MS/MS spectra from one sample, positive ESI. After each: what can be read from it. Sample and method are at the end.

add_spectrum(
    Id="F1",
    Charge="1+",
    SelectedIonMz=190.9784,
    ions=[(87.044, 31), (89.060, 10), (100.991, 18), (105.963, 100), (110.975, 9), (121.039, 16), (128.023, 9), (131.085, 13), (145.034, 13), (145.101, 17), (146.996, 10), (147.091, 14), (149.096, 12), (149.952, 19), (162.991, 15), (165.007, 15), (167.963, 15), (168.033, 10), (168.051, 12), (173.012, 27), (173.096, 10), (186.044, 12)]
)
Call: Unknown. It comes off at 0.6 min.

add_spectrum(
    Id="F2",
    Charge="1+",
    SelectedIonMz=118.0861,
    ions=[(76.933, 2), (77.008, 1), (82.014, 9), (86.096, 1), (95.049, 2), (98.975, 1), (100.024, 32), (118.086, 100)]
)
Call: Ion formula probably C5H12NO2+. It comes off at 0.5 min.

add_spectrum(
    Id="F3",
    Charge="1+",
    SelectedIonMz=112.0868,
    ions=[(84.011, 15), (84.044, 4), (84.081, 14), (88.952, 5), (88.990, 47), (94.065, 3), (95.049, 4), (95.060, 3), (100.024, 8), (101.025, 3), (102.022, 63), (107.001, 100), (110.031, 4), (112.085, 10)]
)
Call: Composition C5H10N3+; not identified further. Some main peaks are unassigned, so the spectrum may be mixed. It comes off at 0.5 min.

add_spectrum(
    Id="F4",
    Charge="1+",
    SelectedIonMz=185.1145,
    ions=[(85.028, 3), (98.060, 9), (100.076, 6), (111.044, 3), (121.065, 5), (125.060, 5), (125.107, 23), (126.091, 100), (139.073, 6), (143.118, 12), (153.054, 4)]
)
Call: Ion formula probably C6H13N6O+. A better scan would help confirm this. It comes off at 0.6 min.

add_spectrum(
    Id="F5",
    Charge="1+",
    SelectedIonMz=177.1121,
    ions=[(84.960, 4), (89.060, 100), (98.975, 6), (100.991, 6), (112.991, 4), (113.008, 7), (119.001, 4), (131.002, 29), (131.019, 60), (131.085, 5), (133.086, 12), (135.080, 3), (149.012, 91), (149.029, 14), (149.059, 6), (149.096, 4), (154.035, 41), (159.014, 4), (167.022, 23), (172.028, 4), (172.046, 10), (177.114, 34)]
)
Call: Ion formula probably C8H17O4+. Some main peaks are unassigned, so the spectrum may be mixed. It comes off at 0.5 min.

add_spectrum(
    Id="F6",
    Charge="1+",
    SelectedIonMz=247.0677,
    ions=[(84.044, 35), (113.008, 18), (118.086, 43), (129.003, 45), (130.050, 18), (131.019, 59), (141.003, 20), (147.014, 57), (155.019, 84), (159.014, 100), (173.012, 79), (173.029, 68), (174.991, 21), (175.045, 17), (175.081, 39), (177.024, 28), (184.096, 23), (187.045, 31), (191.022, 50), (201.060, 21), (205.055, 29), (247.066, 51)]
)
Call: Fragments with one fitting formula: 130.050 C5H8NO3+, 84.044 C4H6NO+. Possible markers: 84.044 (glutamate or glutamine fragment). It comes off at 0.4 min.

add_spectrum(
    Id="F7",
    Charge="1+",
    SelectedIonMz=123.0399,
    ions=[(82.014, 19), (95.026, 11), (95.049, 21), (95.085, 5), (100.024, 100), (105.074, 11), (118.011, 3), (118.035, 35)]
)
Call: Reads as magnesium adduct ion (MgC4H7N2O+). It comes off at 0.5 min.

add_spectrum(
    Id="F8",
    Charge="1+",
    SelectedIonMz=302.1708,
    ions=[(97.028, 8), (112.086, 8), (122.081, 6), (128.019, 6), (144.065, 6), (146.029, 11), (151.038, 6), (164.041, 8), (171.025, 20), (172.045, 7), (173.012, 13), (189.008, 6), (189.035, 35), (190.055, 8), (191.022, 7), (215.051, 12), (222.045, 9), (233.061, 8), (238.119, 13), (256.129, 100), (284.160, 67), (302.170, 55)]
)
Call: Losses from the precursor: H2O to 284.160, C2H6O to 256.129. Fragments with one fitting formula: 144.065 C6H10NO3+, 122.081 C4H12NO3+, 112.086 C5H10N3+, 97.028 C5H5O2+. It comes off at 0.5 min.

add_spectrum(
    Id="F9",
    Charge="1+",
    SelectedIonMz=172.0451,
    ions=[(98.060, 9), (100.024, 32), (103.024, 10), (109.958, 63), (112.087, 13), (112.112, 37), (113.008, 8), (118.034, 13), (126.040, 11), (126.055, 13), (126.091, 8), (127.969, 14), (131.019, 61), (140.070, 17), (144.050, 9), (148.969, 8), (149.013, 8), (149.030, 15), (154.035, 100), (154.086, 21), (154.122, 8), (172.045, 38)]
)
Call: Losses from the precursor: H2O to 154.035, CH2O2 to 126.040. It comes off at 0.5 min.

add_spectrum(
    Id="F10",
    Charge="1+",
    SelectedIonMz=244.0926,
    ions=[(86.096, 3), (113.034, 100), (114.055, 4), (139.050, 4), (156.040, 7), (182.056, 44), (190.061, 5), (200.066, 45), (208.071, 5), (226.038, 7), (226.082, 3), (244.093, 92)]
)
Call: Ion formula probably C9H14N3O5+. A better scan would help confirm this. It comes off at 0.4 min.
Annotated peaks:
  244.093 C9H14N3O5+ precursor
  208.071 C9H10N3O3+
  200.066 C7H10N3O4+
  190.061 C9H8N3O2+
  182.056 C7H8N3O3+
  156.040 C5H6N3O3+
  113.034 C4H5N2O2+

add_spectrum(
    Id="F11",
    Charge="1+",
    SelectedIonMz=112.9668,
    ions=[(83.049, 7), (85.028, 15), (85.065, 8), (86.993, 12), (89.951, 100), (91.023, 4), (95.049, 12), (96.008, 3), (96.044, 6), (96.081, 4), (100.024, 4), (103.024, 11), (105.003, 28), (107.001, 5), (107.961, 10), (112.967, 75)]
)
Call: Unknown. It comes off at 0.5 min.

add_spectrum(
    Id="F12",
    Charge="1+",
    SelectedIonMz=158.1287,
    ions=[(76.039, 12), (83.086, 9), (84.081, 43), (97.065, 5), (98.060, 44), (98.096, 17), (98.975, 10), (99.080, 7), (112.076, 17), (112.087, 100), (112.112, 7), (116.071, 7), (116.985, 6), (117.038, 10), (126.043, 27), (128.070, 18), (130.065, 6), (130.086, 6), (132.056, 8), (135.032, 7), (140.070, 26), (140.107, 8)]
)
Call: Ion formula probably C7H16N3O+. It comes off at 0.5 min.
Annotated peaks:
  112.087 C5H10N3+
  112.076 C6H10NO+
  99.080 C6H11O+
  98.096 C6H12N+
  98.060 C5H8NO+
  97.065 C6H9O+
  84.081 C5H10N+
  83.086 C6H11+

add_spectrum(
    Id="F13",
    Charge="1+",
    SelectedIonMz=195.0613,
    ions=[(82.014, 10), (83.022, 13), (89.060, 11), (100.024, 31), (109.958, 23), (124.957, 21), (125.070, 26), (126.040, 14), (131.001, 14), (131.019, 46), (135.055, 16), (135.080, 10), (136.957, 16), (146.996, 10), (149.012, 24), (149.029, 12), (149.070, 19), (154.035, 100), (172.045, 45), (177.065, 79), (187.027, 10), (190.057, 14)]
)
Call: Fragments with one fitting formula: 125.070 C6H9N2O+, 89.060 C4H9O2+. It comes off at 0.4 min.

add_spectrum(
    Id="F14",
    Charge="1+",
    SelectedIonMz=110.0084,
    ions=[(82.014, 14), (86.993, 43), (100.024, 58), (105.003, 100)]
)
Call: Reads as magnesium adduct ion (MgC3H4NO2+). It comes off at 0.4 min.

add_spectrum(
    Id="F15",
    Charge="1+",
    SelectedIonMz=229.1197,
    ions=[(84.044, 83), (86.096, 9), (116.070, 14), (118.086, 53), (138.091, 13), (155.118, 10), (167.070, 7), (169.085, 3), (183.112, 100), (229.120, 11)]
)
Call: Fragments with one fitting formula: 155.118 C8H15N2O+, 138.091 C8H12NO+, 118.086 C5H12NO2+, 116.070 C5H10NO2+, 86.096 C5H12N+, 84.044 C4H6NO+. Possible markers: 84.044 (glutamate or glutamine fragment). It comes off at 0.7 min.

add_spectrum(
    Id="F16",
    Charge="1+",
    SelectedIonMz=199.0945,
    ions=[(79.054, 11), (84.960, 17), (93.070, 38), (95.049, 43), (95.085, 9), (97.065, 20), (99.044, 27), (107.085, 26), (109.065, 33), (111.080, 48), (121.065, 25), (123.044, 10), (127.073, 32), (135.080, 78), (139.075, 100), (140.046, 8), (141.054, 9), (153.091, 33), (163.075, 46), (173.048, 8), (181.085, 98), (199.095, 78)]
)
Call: Fragments with one fitting formula: 153.091 C9H13O2+, 141.054 C7H9O3+, 135.080 C9H11O+, 123.044 C7H7O2+, 121.065 C8H9O+, 111.080 C7H11O+, 109.065 C7H9O+, 107.085 C8H11+, 99.044 C5H7O2+, 97.065 C6H9O+, 95.085 C7H11+, 95.049 C6H7O+, 93.070 C7H9+. It comes off at 0.6 min.

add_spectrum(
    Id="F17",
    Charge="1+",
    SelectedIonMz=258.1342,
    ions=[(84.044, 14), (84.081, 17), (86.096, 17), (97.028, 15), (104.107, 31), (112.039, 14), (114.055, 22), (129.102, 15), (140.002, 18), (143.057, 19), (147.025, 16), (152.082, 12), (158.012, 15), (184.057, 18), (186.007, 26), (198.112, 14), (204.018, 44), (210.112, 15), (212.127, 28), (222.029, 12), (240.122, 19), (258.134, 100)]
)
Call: Ion formula probably C12H20NO5+. A better scan would help confirm this. It comes off at 0.5 min.
Annotated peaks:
  258.134 C12H20NO5+ precursor
  240.122 C12H18NO4+
  212.127 C11H18NO3+
  210.112 C11H16NO3+
  198.112 C10H16NO3+
  114.055 C5H8NO2+
  112.039 C5H6NO2+
  104.107 C5H14NO+
  97.028 C5H5O2+
  86.096 C5H12N+
  84.081 C5H10N+
  84.044 C4H6NO+

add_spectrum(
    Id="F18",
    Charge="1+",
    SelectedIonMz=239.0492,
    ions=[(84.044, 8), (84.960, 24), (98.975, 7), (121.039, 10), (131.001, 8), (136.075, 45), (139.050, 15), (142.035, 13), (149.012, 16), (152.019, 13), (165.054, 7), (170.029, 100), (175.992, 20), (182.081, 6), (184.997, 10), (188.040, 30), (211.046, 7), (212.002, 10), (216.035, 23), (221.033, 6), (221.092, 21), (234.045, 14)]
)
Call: Fragments with one fitting formula: 139.050 C6H7N2O2+, 136.075 C8H10NO+, 84.044 C4H6NO+. Possible markers: 136.075 (tyrosine immonium). It comes off at 0.4 min.

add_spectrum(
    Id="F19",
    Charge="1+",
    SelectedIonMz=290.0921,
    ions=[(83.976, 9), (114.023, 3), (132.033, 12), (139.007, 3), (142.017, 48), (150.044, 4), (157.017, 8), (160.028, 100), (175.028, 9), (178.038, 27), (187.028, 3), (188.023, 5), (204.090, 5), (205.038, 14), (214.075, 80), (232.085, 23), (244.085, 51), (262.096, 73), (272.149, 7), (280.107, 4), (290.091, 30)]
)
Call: Reads as metal adduct ion. It comes off at 0.5 min.

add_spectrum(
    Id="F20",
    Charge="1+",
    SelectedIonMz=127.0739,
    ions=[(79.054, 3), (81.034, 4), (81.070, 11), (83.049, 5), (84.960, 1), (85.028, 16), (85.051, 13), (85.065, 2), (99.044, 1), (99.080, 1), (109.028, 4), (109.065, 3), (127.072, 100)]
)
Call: Fragments with one fitting formula: 109.065 C7H9O+, 85.065 C5H9O+, 85.028 C4H5O2+, 83.049 C5H7O+, 81.070 C6H9+, 81.034 C5H5O+, 79.054 C6H7+. It comes off at 0.6 min.

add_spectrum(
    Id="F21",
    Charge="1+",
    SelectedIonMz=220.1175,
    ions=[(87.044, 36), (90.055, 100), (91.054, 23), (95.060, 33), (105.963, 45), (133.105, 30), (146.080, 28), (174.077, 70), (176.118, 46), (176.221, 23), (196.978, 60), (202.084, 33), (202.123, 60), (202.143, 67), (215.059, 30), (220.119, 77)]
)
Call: Ion C9H18NO5+, likely [M+H]+ of C9H17NO5; structure open. It comes off at 0.7 min.

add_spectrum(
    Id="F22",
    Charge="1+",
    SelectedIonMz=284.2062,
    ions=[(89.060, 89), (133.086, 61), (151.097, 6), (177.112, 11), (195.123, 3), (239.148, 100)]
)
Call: [M+NH4]+ of C12H26O6; best candidate, uncertain: 3,6,9,12,15-Pentaoxaheptadecan-1-ol, CCOCCOCCOCCOCCOCCO. Class: Organooxygen compounds. It comes off at 0.8 min.
Annotated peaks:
  239.148 C10H23O6+
  151.097 C6H15O4+
  133.086 C6H13O3+
  89.060 C4H9O2+
Structure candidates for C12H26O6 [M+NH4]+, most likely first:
  3,6,9,12,15-Pentaoxaheptadecan-1-ol, CCOCCOCCOCCOCCOCCO (55%)
  something else (45%)

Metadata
Organism listed for the study: Homo sapiens
Acquired on: Q Exactive
Study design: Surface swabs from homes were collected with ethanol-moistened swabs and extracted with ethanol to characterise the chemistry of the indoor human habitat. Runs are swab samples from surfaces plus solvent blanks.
Material: surface swab
Extract: ethanol
Setting: house
Study: Homechem LCMS data
Keywords: human habitat, house, surfaces, kitchen, bathroom, living room
Accession: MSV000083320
